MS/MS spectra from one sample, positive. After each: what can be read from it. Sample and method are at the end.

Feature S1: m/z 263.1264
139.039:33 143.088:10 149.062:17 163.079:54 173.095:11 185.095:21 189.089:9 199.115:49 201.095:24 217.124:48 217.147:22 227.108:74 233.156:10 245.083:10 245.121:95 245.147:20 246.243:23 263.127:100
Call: C15H19O4+; most likely C15H18O4 as [M+H]+. No structure assigned. (p = 0.81). Observed at 15.8 min.
Peak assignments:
263.127 C15H19O4+ precursor
245.121 C15H17O3+
227.108 C15H15O2+
217.124 C14H17O2+
199.115 C14H15O+
185.095 C13H13O+
149.062 C9H9O2+
139.039 C7H7O3+

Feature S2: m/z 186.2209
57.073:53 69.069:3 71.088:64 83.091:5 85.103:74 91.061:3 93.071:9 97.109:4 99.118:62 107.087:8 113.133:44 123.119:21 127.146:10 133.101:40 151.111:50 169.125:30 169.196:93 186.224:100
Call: The ion is C12H28N+. Observed at 15.2 min.

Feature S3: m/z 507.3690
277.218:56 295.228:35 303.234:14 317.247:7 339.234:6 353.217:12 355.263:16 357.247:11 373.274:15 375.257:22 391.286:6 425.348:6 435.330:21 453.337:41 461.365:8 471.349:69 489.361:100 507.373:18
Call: Tentative composition C30H51O6+. (p = 0.77). Observed at 16.5 min.
Peak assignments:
507.373 C30H51O6+ precursor
489.361 C30H49O5+
471.349 C30H47O4+
461.365 C29H49O4+
453.337 C30H45O3+
435.330 C30H43O2+
425.348 C29H45O2+
391.286 C24H39O4+
375.257 C23H35O4+
373.274 C24H37O3+
317.247 C21H33O2+
303.234 C20H31O2+
295.228 C18H31O3+
277.218 C18H29O2+

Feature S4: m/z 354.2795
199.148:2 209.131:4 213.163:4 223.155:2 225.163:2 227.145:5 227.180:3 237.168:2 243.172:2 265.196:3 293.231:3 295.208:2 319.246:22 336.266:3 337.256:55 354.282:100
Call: C24H36NO+; most likely C24H39NO3 as [M+H-2H2O]+. No structure assigned. Class: Steroids and steroid derivatives. This scan alone may not settle the call. (p = 0.72). Observed at 16.7 min.
Peak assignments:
354.282 C24H36NO+ precursor
337.256 C24H33O+
319.246 C24H31+
293.231 C22H29+
265.196 C20H25+
227.180 C17H23+
227.145 C16H19O+
213.163 C16H21+
209.131 C16H17+
Candidates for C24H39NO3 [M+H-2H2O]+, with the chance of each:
CC(CCC(N)=O)C1CCC2=C3CCC4CC(O)CCC4(C)C3CC(O)C21C: 0.19
CC(CCC(N)=O)C1CCC2C3C(=O)CC4CC(O)CCC4(C)C3CCC12C: 0.08
other: 0.73

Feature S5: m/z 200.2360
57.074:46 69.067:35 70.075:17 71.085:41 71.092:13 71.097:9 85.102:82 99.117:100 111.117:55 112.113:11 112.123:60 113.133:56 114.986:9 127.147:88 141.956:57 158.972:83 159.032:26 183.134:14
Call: The ion is C13H30N+. Observed at 16.0 min.

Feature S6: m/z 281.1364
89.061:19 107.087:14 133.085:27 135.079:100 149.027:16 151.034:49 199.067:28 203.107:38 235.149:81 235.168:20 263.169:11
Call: The ion is C15H21O5+. This scan alone may not settle the call. Observed at 15.4 min.

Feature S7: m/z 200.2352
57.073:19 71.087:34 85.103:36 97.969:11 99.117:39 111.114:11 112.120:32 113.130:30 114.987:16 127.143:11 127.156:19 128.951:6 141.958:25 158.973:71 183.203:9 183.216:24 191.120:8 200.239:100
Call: The ion is C13H30N+. Observed at 15.7 min.

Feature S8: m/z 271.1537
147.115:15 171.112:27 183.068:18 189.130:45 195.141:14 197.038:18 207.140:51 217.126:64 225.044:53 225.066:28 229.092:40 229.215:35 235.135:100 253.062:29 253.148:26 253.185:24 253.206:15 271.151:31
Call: Tentative composition C14H23O5+. This scan alone may not settle the call. Observed at 15.4 min.

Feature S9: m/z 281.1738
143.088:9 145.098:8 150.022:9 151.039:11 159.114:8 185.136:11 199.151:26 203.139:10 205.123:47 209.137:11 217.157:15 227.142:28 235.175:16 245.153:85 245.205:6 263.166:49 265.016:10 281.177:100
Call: C16H25O4+; most likely C16H24O4 as [M+H]+. No structure assigned. (p = 0.72). Observed at 16.8 min.
Peak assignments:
281.177 C16H25O4+ precursor
263.166 C16H23O3+
245.153 C16H21O2+
227.142 C16H19O+
205.123 C13H17O2+
199.151 C15H19+
151.039 C8H7O3+

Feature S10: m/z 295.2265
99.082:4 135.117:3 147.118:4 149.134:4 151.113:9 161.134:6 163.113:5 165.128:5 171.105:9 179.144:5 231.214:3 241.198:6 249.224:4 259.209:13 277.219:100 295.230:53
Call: C18H31O3+; most likely C18H30O3 as [M+H]+. No structure assigned. (p = 0.84). Observed at 16.5 min.
Peak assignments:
295.230 C18H31O3+ precursor
277.219 C18H29O2+
259.209 C18H27O+
241.198 C18H25+
179.144 C12H19O+
165.128 C11H17O+
163.113 C11H15O+
161.134 C12H17+
151.113 C10H15O+

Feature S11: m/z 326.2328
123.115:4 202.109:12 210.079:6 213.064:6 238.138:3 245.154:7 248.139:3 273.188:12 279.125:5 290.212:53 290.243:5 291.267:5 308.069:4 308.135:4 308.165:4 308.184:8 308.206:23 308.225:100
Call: Tentative composition C18H32NO4+. (p = 0.89). Observed at 16.8 min.
Peak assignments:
308.225 C18H30NO3+
290.212 C18H28NO2+
273.188 C18H25O2+
245.154 C16H21O2+
202.109 C9H16NO4+

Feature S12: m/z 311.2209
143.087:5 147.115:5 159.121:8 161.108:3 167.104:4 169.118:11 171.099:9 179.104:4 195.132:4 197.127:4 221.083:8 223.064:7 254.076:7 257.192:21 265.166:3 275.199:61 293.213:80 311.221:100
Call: C18H31O4+; most likely C18H30O4 as [M+H]+. No structure assigned. (p = 0.83). Observed at 16.7 min.
Peak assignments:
311.221 C18H31O4+ precursor
293.213 C18H29O3+
275.199 C18H27O2+
257.192 C18H25O+
143.087 C11H11+

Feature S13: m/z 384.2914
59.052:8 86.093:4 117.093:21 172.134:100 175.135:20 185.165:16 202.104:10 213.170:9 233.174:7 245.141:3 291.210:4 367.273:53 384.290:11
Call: Tentative composition C25H38NO2+. (p = 0.67). Observed at 15.2 min.
Peak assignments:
384.290 C25H38NO2+ precursor
172.134 C9H18NO2+
117.093 C6H13O2+

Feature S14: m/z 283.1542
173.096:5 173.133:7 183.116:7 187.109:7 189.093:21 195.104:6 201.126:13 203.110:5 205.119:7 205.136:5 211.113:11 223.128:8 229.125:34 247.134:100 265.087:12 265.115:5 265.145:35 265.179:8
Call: C15H23O5+; most likely C15H22O5 as [M+H]+. No structure assigned. Class: Prenol lipids. (p = 0.82). Observed at 15.8 min.
Peak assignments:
265.145 C15H21O4+
247.134 C15H19O3+
229.125 C15H17O2+
211.113 C15H15O+
203.110 C13H15O2+
195.104 C11H15O3+
189.093 C12H13O2+
183.116 C14H15+
173.133 C13H17+
173.096 C12H13O+
Candidates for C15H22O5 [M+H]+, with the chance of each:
artemisinin, CC1CCC2C(C)C(=O)OC3OC4(C)CCC1C32OO4: 0.26
Hymenoxon, C=C1C(=O)OC2CC(C)C3CC(O)OC(O)C3(C)CC12: 0.07
Chloraeudolide, (rel)-, CC1=C2CC3C(C)(O)CCC(O)C3(C)CC2(O)OC1=O: 0.04
other: 0.63

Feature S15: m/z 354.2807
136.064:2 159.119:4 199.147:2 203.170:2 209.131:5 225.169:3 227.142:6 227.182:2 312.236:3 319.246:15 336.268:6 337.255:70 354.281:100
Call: C24H36NO+; most likely C24H39NO3 as [M+H-2H2O]+. No structure assigned. Class: Steroids and steroid derivatives. (p = 0.74). Observed at 16.6 min.
Peak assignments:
354.281 C24H36NO+ precursor
337.255 C24H33O+
336.268 C24H34N+
319.246 C24H31+
227.142 C16H19O+
209.131 C16H17+
159.119 C12H15+
Candidates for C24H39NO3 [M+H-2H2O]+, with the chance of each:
CC(CCC(N)=O)C1CCC2=C3CCC4CC(O)CCC4(C)C3CC(O)C21C: 0.22
CC(CCC(N)=O)C1CCC2C3C(=O)CC4CC(O)CCC4(C)C3CCC12C: 0.09
other: 0.69

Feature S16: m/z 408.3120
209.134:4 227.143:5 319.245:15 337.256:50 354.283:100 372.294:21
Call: Tentatively CC(CCC(N)=O)C1CCC2C3C(O)CC4CC(O)CCC4(C)C3CC(O)C12C (C24H41NO4, [M+H]+). Class: Steroids and steroid derivatives. (p = 0.56). Observed at 16.7 min.
Peak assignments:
372.294 C24H38NO2+
354.283 C24H36NO+
337.256 C24H33O+
319.245 C24H31+
Candidates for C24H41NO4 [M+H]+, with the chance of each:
CC(CCC(N)=O)C1CCC2C3C(O)CC4CC(O)CCC4(C)C3CC(O)C12C: 0.56
CC(CCC(=O)O)C1CCC2C3C(O)CC4CC(N)CCC4(C)C3CC(O)C12C: 0.06
other: 0.38

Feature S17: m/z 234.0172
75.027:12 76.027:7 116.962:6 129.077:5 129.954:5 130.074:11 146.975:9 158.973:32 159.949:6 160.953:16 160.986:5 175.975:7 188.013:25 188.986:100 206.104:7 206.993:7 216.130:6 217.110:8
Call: Reads as inorganic or metal-containing ion. This scan alone may not settle the call. (p = 0.78). Observed at 16.8 min.

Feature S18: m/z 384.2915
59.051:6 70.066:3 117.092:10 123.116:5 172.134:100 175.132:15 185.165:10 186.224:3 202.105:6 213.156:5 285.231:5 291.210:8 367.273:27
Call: Tentative composition C25H38NO2+. (p = 0.67). Observed at 15.2 min.
Peak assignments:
291.210 C22H27+
172.134 C9H18NO2+
123.116 C9H15+
117.092 C6H13O2+
59.051 C3H7O+

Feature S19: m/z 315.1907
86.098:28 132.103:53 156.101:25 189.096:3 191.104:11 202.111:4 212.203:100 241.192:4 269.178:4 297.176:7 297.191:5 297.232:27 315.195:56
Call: Tentative composition C15H27N2O5+. This scan alone may not settle the call. (p = 0.74). Observed at 16.0 min.
Peak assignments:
315.195 C15H27N2O5+ precursor
212.203 C13H26NO+
191.104 C7H15N2O4+
156.101 C8H14NO2+
132.103 C6H14NO2+
86.098 C5H12N+

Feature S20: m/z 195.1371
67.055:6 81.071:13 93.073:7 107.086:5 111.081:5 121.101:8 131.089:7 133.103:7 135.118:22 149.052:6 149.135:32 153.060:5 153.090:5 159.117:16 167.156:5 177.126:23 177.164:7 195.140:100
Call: The ion is C12H19O2+. (p = 1.00). Observed at 16.0 min.
Peak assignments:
195.140 C12H19O2+ precursor
177.126 C12H17O+
159.117 C12H15+
153.090 C9H13O2+
135.118 C10H15+
133.103 C10H13+
121.101 C9H13+
111.081 C7H11O+
107.086 C8H11+
81.071 C6H9+
67.055 C5H7+

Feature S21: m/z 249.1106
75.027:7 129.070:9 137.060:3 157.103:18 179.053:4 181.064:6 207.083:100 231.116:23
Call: Tentative composition C12H18NaO4+. Another ion of the same compound would help confirm this. Observed at 15.7 min.

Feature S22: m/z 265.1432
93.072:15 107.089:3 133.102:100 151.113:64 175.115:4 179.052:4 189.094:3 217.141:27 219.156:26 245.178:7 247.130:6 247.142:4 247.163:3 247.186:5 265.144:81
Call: C15H21O4+; most likely C15H20O4 as [M+H]+. No structure assigned. (p = 0.70). Observed at 16.8 min.
Peak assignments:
265.144 C15H21O4+ precursor
151.113 C10H15O+
133.102 C10H13+
93.072 C7H9+

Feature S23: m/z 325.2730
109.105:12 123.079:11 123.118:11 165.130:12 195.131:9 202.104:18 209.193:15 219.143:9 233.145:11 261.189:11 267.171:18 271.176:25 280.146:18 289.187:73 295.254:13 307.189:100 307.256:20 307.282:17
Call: Tentative composition C20H37O3+. This scan alone may not settle the call. Observed at 16.2 min.

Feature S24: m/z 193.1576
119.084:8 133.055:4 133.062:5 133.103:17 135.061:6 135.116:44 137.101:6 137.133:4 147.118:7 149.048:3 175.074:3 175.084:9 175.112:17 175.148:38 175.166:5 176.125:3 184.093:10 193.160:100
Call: Tentative composition C13H21O+. (p = 0.88). Observed at 16.0 min.
Peak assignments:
193.160 C13H21O+ precursor
175.148 C13H19+
147.118 C11H15+
137.133 C10H17+
135.116 C10H15+
133.103 C10H13+
Candidates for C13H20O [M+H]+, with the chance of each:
beta-ionone, CC(=O)C=CC1=C(C)CCCC1(C)C: 0.19
Ionone, CC(=O)C=CC1C(C)=CCCC1(C)C: 0.09
Cycloionone, CC1=CC=C2C(C)(C)CCCC2(C)O1: 0.08
other: 0.64

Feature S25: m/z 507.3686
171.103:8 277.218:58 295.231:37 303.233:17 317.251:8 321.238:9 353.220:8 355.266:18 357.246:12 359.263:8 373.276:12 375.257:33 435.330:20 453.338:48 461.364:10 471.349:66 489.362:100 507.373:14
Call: Tentative composition C30H51O6+. (p = 0.77). Observed at 16.5 min.
Peak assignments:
507.373 C30H51O6+ precursor
489.362 C30H49O5+
471.349 C30H47O4+
461.364 C29H49O4+
453.338 C30H45O3+
435.330 C30H43O2+
375.257 C23H35O4+
373.276 C24H37O3+
359.263 C23H35O3+
317.251 C21H33O2+
303.233 C20H31O2+
295.231 C18H31O3+
277.218 C18H29O2+
171.103 C9H15O3+

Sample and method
Mass spectrometer: TripleTOF 5600
This injection: treatment: 1 M NaCl (optimal); method: TripleTOF 5600+ positive, Phenyl-Hexyl nanoLC; run type: medium control; material: culture medium
Dataset: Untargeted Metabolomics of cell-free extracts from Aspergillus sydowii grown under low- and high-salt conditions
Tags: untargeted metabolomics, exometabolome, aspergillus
